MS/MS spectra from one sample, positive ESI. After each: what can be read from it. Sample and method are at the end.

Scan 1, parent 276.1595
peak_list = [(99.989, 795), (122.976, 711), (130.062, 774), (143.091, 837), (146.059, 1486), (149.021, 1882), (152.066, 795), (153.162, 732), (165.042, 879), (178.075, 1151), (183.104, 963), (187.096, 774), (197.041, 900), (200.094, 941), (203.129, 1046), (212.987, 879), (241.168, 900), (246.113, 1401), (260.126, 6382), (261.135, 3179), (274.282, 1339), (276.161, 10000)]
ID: Best ion formula, uncertain: C16H22NO3+. RT 280 s.

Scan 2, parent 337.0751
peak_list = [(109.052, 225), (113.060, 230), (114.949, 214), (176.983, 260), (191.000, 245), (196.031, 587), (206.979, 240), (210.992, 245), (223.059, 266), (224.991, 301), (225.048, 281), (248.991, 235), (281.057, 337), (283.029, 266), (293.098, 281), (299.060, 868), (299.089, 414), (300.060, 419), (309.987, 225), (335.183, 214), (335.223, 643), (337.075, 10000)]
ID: Reads as siloxane background ion. This scan alone may not settle the call. Estimated probability 0.93. RT 267 s.

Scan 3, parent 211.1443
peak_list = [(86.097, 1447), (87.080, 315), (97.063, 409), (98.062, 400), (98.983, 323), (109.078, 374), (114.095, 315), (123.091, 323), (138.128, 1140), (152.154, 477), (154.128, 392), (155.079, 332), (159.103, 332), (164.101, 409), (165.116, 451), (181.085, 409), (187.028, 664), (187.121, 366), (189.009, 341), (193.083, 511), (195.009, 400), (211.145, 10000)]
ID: The ion is C11H19N2O2+. RT 259 s.

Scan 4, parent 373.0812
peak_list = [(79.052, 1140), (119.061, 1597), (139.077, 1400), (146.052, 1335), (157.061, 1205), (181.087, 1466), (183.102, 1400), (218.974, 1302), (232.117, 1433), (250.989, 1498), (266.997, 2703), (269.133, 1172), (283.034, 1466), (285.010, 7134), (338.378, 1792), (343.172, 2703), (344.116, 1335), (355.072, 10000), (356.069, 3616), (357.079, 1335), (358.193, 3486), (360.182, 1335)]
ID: Reads as siloxane background ion. This scan alone may not settle the call. Estimated probability 0.93. RT 260 s.

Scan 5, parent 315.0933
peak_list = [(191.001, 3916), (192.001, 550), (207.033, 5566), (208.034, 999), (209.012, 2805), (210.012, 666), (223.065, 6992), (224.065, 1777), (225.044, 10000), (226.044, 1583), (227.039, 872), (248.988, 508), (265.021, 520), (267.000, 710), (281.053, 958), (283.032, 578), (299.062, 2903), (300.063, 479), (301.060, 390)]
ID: Reads as siloxane background ion. Estimated probability 0.95. RT 267 s.

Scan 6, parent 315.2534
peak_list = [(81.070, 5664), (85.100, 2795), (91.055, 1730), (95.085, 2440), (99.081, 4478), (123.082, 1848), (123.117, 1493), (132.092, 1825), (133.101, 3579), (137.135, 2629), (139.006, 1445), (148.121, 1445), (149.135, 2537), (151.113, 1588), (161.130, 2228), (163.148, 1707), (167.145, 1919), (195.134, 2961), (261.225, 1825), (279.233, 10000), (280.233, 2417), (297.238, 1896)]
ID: C18H35O4+; most likely C18H34O4 as [M+H]+. No structure assigned. RT 250 s.

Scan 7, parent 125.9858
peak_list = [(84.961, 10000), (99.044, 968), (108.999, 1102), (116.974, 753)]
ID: Reads as inorganic or metal-containing ion. Estimated probability 0.65. RT 276 s.

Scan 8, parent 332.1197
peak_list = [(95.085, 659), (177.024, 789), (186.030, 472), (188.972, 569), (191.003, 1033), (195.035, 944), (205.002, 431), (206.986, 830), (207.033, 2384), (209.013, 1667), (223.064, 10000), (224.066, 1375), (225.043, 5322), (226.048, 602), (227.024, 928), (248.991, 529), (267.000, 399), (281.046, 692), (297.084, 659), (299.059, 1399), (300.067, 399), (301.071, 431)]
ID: Reads as siloxane background ion. Estimated probability 0.95. RT 274 s.

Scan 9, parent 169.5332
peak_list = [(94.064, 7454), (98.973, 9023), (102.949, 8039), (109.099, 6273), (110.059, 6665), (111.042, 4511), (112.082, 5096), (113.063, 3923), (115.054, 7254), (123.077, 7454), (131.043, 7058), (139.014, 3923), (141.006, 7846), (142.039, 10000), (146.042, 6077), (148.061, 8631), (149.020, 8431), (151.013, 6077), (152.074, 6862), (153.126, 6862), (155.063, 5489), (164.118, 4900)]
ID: Formula: undetermined. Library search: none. RT 246 s.

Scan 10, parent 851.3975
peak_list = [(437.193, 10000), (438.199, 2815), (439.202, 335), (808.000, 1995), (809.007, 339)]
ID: Best ion formula, uncertain: C48H60NaO12+. Estimated probability 0.79. RT 250 s.

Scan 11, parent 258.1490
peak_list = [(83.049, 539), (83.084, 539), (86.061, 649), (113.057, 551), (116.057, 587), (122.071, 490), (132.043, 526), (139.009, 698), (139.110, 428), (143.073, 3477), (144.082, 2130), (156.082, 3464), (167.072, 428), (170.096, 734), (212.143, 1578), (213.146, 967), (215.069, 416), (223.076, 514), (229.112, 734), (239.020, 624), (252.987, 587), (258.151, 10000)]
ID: C16H20NO2+; most likely C16H19NO2 as [M+H]+. No structure assigned. Estimated probability 0.84. RT 264 s.
Fragment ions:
- 258.151 C16H20NO2+ precursor
- 212.143 C15H18N+ (CH2O2 lost)
- 170.096 C12H12N+ (C4H8O2 lost)
- 156.082 C11H10N+ (C5H10O2 lost)
- 144.082 C10H10N+ (C6H10O2 lost)
- 143.073 C10H9N+•
- 86.061 C4H8NO+ (C12H12O lost)
- 83.049 C5H7O+ (C11H13NO lost)

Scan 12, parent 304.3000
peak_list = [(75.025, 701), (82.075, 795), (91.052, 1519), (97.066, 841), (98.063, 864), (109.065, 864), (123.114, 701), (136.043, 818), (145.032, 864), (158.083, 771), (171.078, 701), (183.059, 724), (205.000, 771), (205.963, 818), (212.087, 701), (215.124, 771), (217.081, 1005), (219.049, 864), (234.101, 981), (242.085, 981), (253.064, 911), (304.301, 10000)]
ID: The ion is C21H38N+. This scan alone may not settle the call. RT 286 s.

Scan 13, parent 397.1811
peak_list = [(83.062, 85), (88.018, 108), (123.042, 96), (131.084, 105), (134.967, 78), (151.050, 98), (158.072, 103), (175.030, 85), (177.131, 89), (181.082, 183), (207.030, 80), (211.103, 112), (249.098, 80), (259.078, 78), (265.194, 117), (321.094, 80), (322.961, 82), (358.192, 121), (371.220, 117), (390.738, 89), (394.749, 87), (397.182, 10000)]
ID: Best ion formula, uncertain: C22H30NaO3S+. Another ion of the same compound would help confirm this. RT 253 s.

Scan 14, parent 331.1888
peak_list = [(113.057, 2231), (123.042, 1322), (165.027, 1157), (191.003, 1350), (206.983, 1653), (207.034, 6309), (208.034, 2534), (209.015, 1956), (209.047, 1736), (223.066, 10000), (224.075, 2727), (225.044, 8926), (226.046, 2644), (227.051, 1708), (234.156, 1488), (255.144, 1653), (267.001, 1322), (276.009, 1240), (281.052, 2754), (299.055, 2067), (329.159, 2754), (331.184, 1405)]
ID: Best ion formula, uncertain: C18H28NaO4+. Some main peaks are unassigned, so the spectrum may be mixed. RT 281 s.

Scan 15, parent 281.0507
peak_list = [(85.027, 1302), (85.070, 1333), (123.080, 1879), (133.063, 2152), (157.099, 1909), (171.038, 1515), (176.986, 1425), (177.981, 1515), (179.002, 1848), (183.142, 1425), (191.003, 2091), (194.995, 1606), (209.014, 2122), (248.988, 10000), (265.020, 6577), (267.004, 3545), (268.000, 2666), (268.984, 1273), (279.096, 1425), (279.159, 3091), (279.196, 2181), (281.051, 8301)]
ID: Formula: undetermined. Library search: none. RT 281 s.

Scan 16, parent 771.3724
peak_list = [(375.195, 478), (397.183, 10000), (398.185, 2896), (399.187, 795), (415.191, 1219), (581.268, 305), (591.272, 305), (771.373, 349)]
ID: Best ion formula, uncertain: C44H60NaO6S2+. Estimated probability 0.53. RT 255 s.

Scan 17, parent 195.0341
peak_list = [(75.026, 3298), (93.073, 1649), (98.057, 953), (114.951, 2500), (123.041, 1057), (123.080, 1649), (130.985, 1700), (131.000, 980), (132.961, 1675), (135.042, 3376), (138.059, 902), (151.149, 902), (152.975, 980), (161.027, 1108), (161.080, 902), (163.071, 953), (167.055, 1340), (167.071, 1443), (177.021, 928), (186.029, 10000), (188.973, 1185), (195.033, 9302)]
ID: Formula: undetermined. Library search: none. RT 275 s.

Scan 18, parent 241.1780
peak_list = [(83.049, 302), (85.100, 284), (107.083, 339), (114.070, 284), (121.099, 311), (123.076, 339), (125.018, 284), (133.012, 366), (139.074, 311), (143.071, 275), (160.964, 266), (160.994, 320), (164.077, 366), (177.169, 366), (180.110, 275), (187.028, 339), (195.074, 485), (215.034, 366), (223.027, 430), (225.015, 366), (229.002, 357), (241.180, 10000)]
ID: C12H26NaO3+; most likely C12H26O3 as [M+Na]+. No structure assigned. RT 265 s.

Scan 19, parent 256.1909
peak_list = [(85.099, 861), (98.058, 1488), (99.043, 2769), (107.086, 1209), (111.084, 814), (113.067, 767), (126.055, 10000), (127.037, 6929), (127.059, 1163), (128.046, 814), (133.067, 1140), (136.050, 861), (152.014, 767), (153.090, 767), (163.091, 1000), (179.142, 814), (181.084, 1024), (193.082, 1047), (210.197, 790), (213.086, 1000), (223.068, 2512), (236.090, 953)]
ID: Best ion formula, uncertain: C14H26NO3+. RT 248 s.

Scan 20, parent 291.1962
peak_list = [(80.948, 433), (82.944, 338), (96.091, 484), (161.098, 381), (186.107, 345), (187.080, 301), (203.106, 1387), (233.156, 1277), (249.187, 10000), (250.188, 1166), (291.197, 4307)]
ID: C18H27O3+; most likely C18H26O3 as [M+H]+. No structure assigned. This scan alone may not settle the call. Estimated probability 0.76. RT 280 s.
Fragment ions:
- 291.197 C18H27O3+ precursor
- 249.187 C16H25O2+ (C2H2O lost)
- 203.106 C13H15O2+ (C5H12O lost)
Chance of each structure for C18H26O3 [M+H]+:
- Octinoxate, CCCCC(CC)COC(=O)C=Cc1ccc(OC)cc1: 23%
- COc1cc(C)c(OC(C)=O)c2c1C(C)CCC2C(C)C: 5%
- none of these: 72%

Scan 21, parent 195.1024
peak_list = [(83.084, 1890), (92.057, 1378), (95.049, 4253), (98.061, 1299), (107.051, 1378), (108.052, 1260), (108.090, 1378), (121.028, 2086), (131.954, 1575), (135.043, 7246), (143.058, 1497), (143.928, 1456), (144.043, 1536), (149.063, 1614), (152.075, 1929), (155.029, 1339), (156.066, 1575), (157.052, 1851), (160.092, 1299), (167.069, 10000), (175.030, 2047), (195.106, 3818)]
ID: C11H15O3+; most likely C11H14O3 as [M+H]+. No structure assigned. RT 252 s.

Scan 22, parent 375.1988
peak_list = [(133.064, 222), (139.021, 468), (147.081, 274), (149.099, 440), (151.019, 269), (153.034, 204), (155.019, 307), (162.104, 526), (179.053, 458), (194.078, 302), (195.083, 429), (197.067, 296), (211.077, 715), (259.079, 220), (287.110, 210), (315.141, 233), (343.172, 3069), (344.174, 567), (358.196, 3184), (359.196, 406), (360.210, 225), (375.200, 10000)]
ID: Best ion formula, uncertain: C22H31O3S+. Estimated probability 0.67. RT 253 s.
Fragment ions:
- 375.200 C22H31O3S+ precursor
- 358.196 C22H30O2S+•
- 343.172 C21H27O2S+ (CH4O lost)
- 315.141 C19H23O2S+ (C3H8O lost)
- 287.110 C17H19O2S+ (C5H12O lost)
- 259.079 C15H15O2S+ (C7H16O lost)
- 211.077 C14H11O2+ (C8H20OS lost)
- 179.053 C10H11OS+ (C12H20O2 lost)
- 162.104 C11H14O+•
- 147.081 C10H11O+
- 139.021 C7H7OS+
Chance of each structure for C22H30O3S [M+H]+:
- Cc1cc(S(=O)c2cc(C)c(O)c(C(C)(C)C)c2)cc(C(C)(C)C)c1O: 24%
- Cc1cc(O)c(C(C)(C)C)cc1S(=O)c1cc(C(C)(C)C)c(O)cc1C: 23%
- Cc1cc(O)cc(C(C)(C)C)c1S(=O)c1c(C)cc(O)cc1C(C)(C)C: 4%
- none of these: 49%

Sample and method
Source: Eggerthella sinensis
Acquired on: maXis
Preparation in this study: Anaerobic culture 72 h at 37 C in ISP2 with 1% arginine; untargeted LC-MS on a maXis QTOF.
Method: maXis
Strain: DSM16107
Medium: ISP2 with 1% arginine
Time: 72 h
Setting: anaerobic, 37 C
Dataset: UCSF E lenta cultures of 30 isolates
